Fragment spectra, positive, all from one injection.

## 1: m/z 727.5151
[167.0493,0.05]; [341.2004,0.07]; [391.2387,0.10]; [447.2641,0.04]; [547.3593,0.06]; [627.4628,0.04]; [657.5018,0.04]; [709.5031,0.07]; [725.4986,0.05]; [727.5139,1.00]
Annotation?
Losses from the precursor: H2O to 709.5031. Observed at 7.0 min.

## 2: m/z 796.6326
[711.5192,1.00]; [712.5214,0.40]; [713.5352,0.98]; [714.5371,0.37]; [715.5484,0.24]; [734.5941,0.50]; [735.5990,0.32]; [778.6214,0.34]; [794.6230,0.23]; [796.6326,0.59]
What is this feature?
Losses from the precursor: H2O to 778.6214. Observed at 8.9 min.

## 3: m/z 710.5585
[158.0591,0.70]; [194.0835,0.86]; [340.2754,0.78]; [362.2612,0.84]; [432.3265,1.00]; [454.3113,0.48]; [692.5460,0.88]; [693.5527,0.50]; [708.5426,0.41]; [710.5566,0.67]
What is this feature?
Losses from the precursor: H2O to 692.5460. Observed at 7.7 min.

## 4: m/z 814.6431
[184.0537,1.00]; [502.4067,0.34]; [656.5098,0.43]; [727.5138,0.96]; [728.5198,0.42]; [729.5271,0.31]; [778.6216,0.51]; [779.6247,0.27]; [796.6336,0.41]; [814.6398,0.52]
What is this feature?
Losses from the precursor: H2O to 796.6336, 2 H2O to 778.6216. Observed at 6.4 min.

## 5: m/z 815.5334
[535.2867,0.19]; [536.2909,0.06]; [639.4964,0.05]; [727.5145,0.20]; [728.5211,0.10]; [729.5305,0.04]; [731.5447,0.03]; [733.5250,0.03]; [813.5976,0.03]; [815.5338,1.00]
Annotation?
Losses from the precursor: C3H2O3 to 729.5305, C6H8O6 to 639.4964. Observed at 7.4 min.

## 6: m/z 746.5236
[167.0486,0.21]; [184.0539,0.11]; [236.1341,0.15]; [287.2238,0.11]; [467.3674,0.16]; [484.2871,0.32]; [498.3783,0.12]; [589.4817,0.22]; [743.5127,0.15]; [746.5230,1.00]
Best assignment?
Unknown. Observed at 6.3 min.

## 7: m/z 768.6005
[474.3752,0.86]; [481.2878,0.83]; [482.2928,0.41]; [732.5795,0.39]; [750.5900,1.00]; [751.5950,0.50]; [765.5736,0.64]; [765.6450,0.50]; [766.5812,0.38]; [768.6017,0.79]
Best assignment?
Losses from the precursor: H2O to 750.5900, 2 H2O to 732.5795. Observed at 6.6 min.

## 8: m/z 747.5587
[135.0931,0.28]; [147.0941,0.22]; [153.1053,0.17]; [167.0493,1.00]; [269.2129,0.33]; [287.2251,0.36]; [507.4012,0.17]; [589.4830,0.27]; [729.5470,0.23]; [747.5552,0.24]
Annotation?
Losses from the precursor: H2O to 729.5470. Observed at 6.3 min.

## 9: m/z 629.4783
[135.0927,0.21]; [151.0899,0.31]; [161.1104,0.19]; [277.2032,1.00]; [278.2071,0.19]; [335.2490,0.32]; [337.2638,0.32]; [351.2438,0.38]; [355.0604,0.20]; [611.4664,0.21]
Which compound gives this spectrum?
Losses from the precursor: H2O to 611.4664. Observed at 6.6 min.

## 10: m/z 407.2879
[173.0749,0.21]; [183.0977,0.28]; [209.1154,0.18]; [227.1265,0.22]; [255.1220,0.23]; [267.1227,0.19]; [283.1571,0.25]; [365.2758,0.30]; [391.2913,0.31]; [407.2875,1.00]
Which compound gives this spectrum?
Losses from the precursor: C2H2O to 365.2758. Observed at 6.4 min.

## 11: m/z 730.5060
[179.1232,0.25]; [277.2030,0.37] = C17H27NO2+•; [295.2148,0.08]; [313.2621,0.07]; [351.2431,0.07]; [573.4859,0.38] = C37H65O4+ (loss of C2H8NO5P); [574.4900,0.13]; [589.4813,1.00] = C37H65O5+ (loss of C2H8NO4P); [590.4851,0.45]; [591.4870,0.08]
Which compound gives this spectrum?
Probably PE 34:3;O, C39H72NO9P, as [M+H]+. This scan alone may not settle the call. Confidence 0.72. Observed at 6.7 min.

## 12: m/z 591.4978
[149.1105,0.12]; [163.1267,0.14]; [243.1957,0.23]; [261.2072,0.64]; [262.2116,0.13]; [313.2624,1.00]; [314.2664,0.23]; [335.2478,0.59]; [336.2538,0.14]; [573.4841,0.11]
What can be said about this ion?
Losses from the precursor: H2O to 573.4841. Observed at 7.5 min.

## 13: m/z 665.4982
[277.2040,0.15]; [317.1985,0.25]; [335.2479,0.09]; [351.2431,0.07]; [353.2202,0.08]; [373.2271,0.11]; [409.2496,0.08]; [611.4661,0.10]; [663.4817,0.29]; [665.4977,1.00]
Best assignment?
Losses from the precursor: 3 H2O to 611.4661. Observed at 6.6 min.

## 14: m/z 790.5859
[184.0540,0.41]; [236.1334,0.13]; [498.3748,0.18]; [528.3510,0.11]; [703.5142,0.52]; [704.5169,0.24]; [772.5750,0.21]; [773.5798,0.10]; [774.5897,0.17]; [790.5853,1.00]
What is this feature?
Losses from the precursor: H2O to 772.5750. Observed at 6.6 min.

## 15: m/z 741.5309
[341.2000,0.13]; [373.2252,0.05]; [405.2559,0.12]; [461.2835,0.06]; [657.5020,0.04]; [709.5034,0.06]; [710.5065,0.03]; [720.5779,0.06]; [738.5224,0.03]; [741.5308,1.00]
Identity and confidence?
Losses from the precursor: CH4O to 709.5034. Observed at 7.6 min.

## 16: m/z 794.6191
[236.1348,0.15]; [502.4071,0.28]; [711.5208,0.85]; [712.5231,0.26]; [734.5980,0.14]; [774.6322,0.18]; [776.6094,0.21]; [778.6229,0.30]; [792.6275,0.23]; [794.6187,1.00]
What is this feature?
Losses from the precursor: H2O to 776.6094, C2H4O2 to 734.5980. Observed at 8.8 min.

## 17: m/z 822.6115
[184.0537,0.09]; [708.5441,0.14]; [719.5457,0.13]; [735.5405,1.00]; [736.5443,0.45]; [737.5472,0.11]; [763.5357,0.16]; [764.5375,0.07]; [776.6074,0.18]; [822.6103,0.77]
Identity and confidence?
Losses from the precursor: CH2O2 to 776.6074, C3H9N to 763.5357. Observed at 6.4 min.

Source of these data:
Organism or sample type: Suillellus amygdalinus
Acquired on: impact HD
Study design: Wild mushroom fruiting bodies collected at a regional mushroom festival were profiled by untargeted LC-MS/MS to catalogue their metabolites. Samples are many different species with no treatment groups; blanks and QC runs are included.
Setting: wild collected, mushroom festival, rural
Extract: methanol
Material: mushroom fruiting body tissue
Title: Mount Pisgah Mushrooms 2019 Samples
MassIVE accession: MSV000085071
